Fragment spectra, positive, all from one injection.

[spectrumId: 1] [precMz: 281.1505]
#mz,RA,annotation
58.0654,8,C3H8N+
60.0811,15,C3H10N+
72.0809,10,C4H10N+
84.0810,8,C5H10N+
107.0493,8,C7H7O+
114.0666,17,
134.0603,34,C8H8NO+
168.1136,36,
235.1443,24,C13H19N2O2+ loss of CH2O2
281.1498,100,C14H21N2O4+ (precursor)
END
Best ion formula, uncertain: C14H21N2O4+. (p = 0.85). Retention 1.6 min.

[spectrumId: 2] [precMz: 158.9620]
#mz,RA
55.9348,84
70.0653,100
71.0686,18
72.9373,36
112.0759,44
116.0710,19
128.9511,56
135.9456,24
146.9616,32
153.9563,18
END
Reads as iron adduct ion (FeC3H5NO3+). (p = 0.97). Retention 1.7 min.

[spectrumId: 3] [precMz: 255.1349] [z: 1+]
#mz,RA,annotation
70.0653,15,C4H8N+
82.0654,11,C5H8N+
84.0810,66,C5H10N+
105.0338,100,C7H5O+
126.0555,17,C6H8NO2+
130.0868,13,C6H12NO2+
148.1124,21,C10H14N+
175.1229,26,C11H15N2+ loss of CH4O4
209.0965,76,
255.1350,43,C12H19N2O4+ (precursor)
END
Likely formula C12H18N2O4 ([M+H]+, ion C12H19N2O4+). (p = 0.74). Retention 1.7 min.

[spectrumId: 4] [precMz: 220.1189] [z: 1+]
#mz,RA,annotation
72.0445,21,C3H6NO+
85.0649,20,C5H9O+
90.0552,100,C3H8NO2+
114.0667,30,
116.0344,14,C4H6NO3+
124.0759,14,C7H10NO+ loss of C2H8O4
150.0916,32,
184.0971,21,C9H14NO3+ loss of 2 H2O
202.1091,29,
220.1153,38,
END
[M+H]+ of C9H17NO5; best candidate, uncertain: pantothenic acid, CC(C)(CO)C(O)C(=O)NCCC(=O)O. (p = 0.58). Retention 1.6 min.
Structure candidates for C9H17NO5 [M+H]+, most likely first: pantothenic acid, CC(C)(CO)C(O)C(=O)NCCC(=O)O, p=0.58; 3-[(2,4-dihydroxy-4-methylpentanoyl)amino]propanoic acid, CC(C)(O)CC(O)C(=O)NCCC(=O)O, p=0.07; not listed, p=0.35

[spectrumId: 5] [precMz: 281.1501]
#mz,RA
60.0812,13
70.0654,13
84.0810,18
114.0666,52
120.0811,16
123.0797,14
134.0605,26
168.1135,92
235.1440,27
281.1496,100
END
Best ion formula, uncertain: C14H21N2O4+. This scan alone may not settle the call. Retention 1.6 min.

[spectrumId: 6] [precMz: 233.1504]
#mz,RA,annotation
56.0499,14,C3H6N+
58.0655,6,C3H8N+
72.0810,9,C4H10N+
74.0602,100,C3H8NO+
84.0446,5,C4H6NO+
86.0966,35,C5H12N+
132.1023,20,C6H14NO2+
148.1124,6,
187.1439,12,C9H19N2O2+ loss of CH2O2
233.1508,17,C10H21N2O4+ (precursor)
END
Likely formula C10H20N2O4 ([M+H]+, ion C10H21N2O4+). Class: Carboxylic acids and derivatives. (p = 0.98). Retention 1.7 min.
Structure candidates for C10H20N2O4 [M+H]+, most likely first: Threonylleucine, CC(C)CC(NC(=O)C(N)C(C)O)C(=O)O, p=0.30; Thr-Ile, CCC(C)C(NC(=O)C(N)C(C)O)C(=O)O, p=0.10; not listed, p=0.60

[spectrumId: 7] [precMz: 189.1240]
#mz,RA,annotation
72.0809,27,C4H10N+
84.0809,38,C5H10N+
86.0966,100,C5H12N+
111.0919,40,C6H11N2+ loss of C2H6O3
114.0375,28,
118.0865,15,C5H12NO2+ loss of C3H5NO
132.1022,35,C6H14NO2+ loss of C2H3NO
143.1179,36,C7H15N2O+ loss of CH2O2
155.0816,31,C7H11N2O2+ loss of CH6O
156.0898,53,
END
Likely formula C8H16N2O3 ([M+H]+, ion C8H17N2O3+). Class: Carboxylic acids and derivatives. This scan alone may not settle the call. (p = 0.83). Retention 1.7 min.
Structure candidates for C8H16N2O3 [M+H]+, most likely first: Gly-Ile, CCC(C)C(NC(=O)CN)C(=O)O, p=0.17; Gly-Leu, CC(C)CC(NC(=O)CN)C(=O)O, p=0.04; not listed, p=0.79

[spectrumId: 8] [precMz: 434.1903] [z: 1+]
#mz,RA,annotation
70.0653,11,C4H8N+
72.0809,25,C4H10N+
84.0809,9,C5H10N+
112.0396,8,C5H6NO2+
112.1121,7,C7H14N+
127.0868,26,C6H11N2O+
159.0589,6,C6H11N2OS+
169.0975,24,C8H13N2O2+
201.0697,14,
434.1894,100,C17H32N5O4S2+ (precursor)
END
Likely formula C17H31N5O4S2 ([M+H]+, ion C17H32N5O4S2+). Class: Carboxylic acids and derivatives. (p = 0.85). Retention 1.7 min.

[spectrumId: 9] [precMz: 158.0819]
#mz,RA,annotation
55.9348,5,
70.0653,100,C4H8N+ pyrrolinium (proline/pyrrolidine immonium)
72.9373,3,
98.0602,6,C5H8NO+ loss of C2H4O2
112.0760,53,C6H10NO+ loss of CH2O2
112.1123,7,
116.0709,23,C5H10NO2+ loss of C2H2O
128.9510,4,
140.0710,24,C7H10NO2+ loss of H2O
158.0816,9,C7H12NO3+ (precursor)
END
[M+H]+ of C7H11NO3, probably N-acetylproline, CC(=O)N1CCCC1C(=O)O. Class: Carboxylic acids and derivatives. (p = 0.84). Retention 1.6 min.
Structure candidates for C7H11NO3 [M+H]+, most likely first: N-acetylproline, CC(=O)N1CCCC1C(=O)O, p=0.84; not listed, p=0.16

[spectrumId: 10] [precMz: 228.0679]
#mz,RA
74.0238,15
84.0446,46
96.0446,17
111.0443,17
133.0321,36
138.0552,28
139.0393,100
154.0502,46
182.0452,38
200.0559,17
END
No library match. No confident formula. Small ions: 154.0502 C7H8NO3+, 139.0393 C7H7O3+, 138.0552 C7H8NO2+, 111.0443 C6H7O2+, 96.0446 C5H6NO+, 84.0446 C4H6NO+, 74.0238 C2H4NO2+. Often a marker: 84.0446 (glutamate or glutamine fragment); isomers are possible. Retention 1.7 min.

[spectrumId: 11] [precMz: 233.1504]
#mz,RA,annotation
56.0498,21,C3H6N+
72.0809,27,C4H10N+
74.0602,100,C3H8NO+
84.0809,7,C5H10N+
85.0286,7,C4H5O2+
86.0967,36,C5H12N+
132.1026,19,C6H14NO2+
134.0814,9,C5H12NO3+ loss of C5H9NO
187.1442,14,C9H19N2O2+ loss of CH2O2
233.1502,18,C10H21N2O4+ (precursor)
END
Likely formula C10H20N2O4 ([M+H]+, ion C10H21N2O4+). Class: Carboxylic acids and derivatives. (p = 0.96). Retention 1.6 min.
Structure candidates for C10H20N2O4 [M+H]+, most likely first: Threonylleucine, CC(C)CC(NC(=O)C(N)C(C)O)C(=O)O, p=0.30; Thr-Ile, CCC(C)C(NC(=O)C(N)C(C)O)C(=O)O, p=0.10; not listed, p=0.60

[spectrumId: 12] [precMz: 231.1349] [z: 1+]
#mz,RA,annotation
70.0653,4,
72.0810,4,C4H10N+
84.0810,89,C5H10N+
86.0967,6,C5H12N+
114.0666,19,
126.0917,100,C7H12NO+
129.1024,4,C6H13N2O+
189.1233,7,C8H17N2O3+ loss of C2H2O
213.1236,7,C10H17N2O3+ loss of H2O
231.1354,7,C10H19N2O4+ (precursor)
END
[M+H]+ of C10H18N2O4, probably N,N'-Diacetyl-lysine, CC(=O)NCCCCC(NC(C)=O)C(=O)O. (p = 0.77). Retention 1.6 min.
Structure candidates for C10H18N2O4 [M+H]+, most likely first: N,N'-Diacetyl-lysine, CC(=O)NCCCCC(NC(C)=O)C(=O)O, p=0.77; not listed, p=0.23

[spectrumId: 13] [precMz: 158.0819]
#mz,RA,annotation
55.9348,6,
70.0653,100,C4H8N+ pyrrolinium (proline/pyrrolidine immonium)
72.9373,3,
98.0602,8,C5H8NO+ loss of C2H4O2
112.0759,54,C6H10NO+ loss of CH2O2
112.1122,11,
116.0709,23,C5H10NO2+ loss of C2H2O
128.9510,5,
140.0709,20,C7H10NO2+ loss of H2O
158.0816,10,C7H12NO3+ (precursor)
END
[M+H]+ of C7H11NO3, probably N-acetylproline, CC(=O)N1CCCC1C(=O)O. Class: Carboxylic acids and derivatives. (p = 0.84). Retention 1.7 min.
Structure candidates for C7H11NO3 [M+H]+, most likely first: N-acetylproline, CC(=O)N1CCCC1C(=O)O, p=0.84; not listed, p=0.16

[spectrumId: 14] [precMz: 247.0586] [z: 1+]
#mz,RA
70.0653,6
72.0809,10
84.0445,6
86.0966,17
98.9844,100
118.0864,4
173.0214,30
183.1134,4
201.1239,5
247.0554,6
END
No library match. No confident formula. Small ions: 86.0966 C5H12N+, 84.0445 C4H6NO+, 72.0809 C4H10N+, 70.0653 C4H8N+. Often a marker: 86.0966 (leucine or isoleucine immonium); isomers are possible. Retention 1.7 min.

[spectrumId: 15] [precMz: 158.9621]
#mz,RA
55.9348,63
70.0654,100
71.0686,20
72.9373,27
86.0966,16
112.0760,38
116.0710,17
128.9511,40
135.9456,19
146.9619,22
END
Reads as iron adduct ion (FeC3H5NO3+). (p = 0.97). Retention 1.6 min.

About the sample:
Organism or sample type: Mus musculus
Acquired on: Q Exactive
Method: Q Exactive
Strain: C57BL/6J
Material: feces
Title: Hyperglycemic Gut Antibiotic Resilience
